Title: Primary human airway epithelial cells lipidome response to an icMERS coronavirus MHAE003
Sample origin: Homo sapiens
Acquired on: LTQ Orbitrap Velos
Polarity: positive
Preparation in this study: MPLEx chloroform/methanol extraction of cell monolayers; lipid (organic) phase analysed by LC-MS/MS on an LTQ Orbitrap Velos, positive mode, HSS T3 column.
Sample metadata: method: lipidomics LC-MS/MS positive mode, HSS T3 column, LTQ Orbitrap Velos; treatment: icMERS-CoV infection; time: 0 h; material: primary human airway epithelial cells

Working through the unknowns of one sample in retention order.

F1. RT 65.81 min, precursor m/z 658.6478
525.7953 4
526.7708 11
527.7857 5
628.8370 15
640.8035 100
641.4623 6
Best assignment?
Ion formula C44H84NO2+; adduct and structure open. A better scan would help confirm this. Much of the strong signal is not assigned to this ion.

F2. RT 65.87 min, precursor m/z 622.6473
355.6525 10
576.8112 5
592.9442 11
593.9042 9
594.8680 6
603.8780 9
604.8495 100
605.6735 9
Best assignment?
Tentative composition C41H84NO2+. A better scan would help confirm this.

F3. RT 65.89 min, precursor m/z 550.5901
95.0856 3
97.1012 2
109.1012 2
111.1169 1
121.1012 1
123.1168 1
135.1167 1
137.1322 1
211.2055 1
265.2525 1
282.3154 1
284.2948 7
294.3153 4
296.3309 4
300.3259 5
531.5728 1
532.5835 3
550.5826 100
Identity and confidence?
Tentative formulas, best first: C37H76NO+ (score 0.86, explains 100%). If right, neutral C37H75NO, [M+H]+. If C37H76NO+: fragments: 532.5835 C37H74N+, 300.3259 C19H42NO+, 296.3309 C20H42N+, 294.3153 C20H40N+, 284.2948 C18H38NO+, 282.3154 C19H40N+, 265.2525 C18H33O+, 211.2055 C14H27O+, 137.1322 C10H17+, 135.1167 C10H15+, 123.1168 C9H15+, 121.1012 C9H13+, 111.1169 C8H15+, 109.1012 C8H13+, 97.1012 C7H13+, 95.0856 C7H11+. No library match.

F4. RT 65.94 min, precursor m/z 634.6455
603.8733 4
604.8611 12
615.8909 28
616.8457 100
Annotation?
Likely inorganic or metal-containing ion. A better scan would help confirm this. Confidence 0.52.

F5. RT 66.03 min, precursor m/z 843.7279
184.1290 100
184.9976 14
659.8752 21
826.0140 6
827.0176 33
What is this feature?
Tentative composition C49H100N2O6P+. Much of the strong signal is not assigned to this ion.

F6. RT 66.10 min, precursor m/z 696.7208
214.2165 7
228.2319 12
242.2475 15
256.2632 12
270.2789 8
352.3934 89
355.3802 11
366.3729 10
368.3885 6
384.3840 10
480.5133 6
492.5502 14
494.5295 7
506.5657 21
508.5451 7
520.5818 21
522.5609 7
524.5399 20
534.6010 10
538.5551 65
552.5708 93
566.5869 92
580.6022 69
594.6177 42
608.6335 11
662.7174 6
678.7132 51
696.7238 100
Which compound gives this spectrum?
Likely inorganic or metal-containing ion. Confidence 0.80.

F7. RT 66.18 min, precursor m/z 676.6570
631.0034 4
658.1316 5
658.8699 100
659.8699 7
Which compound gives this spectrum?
Tentative composition C44H86NO3+. A better scan would help confirm this.

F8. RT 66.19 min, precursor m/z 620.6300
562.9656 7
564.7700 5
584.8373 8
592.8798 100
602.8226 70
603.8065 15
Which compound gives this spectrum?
Likely inorganic or metal-containing ion. A better scan would help confirm this. Confidence 0.78.

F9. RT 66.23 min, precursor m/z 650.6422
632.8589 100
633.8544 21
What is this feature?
Tentative composition C42H84NO3+. A better scan would help confirm this.

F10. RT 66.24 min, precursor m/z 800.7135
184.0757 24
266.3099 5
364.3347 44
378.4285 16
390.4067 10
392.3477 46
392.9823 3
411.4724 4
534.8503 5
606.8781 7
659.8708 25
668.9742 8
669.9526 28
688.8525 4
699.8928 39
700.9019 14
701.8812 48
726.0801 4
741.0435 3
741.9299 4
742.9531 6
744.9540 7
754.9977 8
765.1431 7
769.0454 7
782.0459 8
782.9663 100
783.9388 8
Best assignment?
Tentative composition C51H94NO5+. A better scan would help confirm this. Much of the strong signal is not assigned to this ion.

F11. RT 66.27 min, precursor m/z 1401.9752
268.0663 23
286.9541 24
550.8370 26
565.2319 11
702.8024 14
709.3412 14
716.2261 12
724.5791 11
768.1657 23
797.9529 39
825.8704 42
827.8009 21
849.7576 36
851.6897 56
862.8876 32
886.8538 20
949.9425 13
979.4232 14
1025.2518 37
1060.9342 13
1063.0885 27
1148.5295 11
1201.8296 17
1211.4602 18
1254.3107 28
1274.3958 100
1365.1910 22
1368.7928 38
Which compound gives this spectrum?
Tentative composition C77H143O17P2+. This ion alone may not settle the call. Much of the strong signal is not assigned to this ion.

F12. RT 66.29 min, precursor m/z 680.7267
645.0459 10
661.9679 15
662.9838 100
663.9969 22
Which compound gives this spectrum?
Likely inorganic or metal-containing ion. A better scan would help confirm this. Confidence 0.74.

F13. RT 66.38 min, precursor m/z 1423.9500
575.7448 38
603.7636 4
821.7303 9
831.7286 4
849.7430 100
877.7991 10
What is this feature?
Tentative composition C77H142NaO17P2+. A better scan would help confirm this. Much of the strong signal is not assigned to this ion.

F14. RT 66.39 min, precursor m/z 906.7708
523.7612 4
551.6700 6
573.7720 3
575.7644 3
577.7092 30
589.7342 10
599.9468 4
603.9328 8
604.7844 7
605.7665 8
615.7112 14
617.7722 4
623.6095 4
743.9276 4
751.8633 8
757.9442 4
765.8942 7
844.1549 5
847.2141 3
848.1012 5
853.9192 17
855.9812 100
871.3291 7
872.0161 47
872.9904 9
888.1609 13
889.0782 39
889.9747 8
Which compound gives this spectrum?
Likely siloxane background ion. A better scan would help confirm this. Confidence 0.91.

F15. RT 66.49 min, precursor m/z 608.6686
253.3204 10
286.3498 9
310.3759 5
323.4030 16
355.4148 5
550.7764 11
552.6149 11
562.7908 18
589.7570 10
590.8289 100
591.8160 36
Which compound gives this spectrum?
Tentative composition C41H86NO+. A better scan would help confirm this.
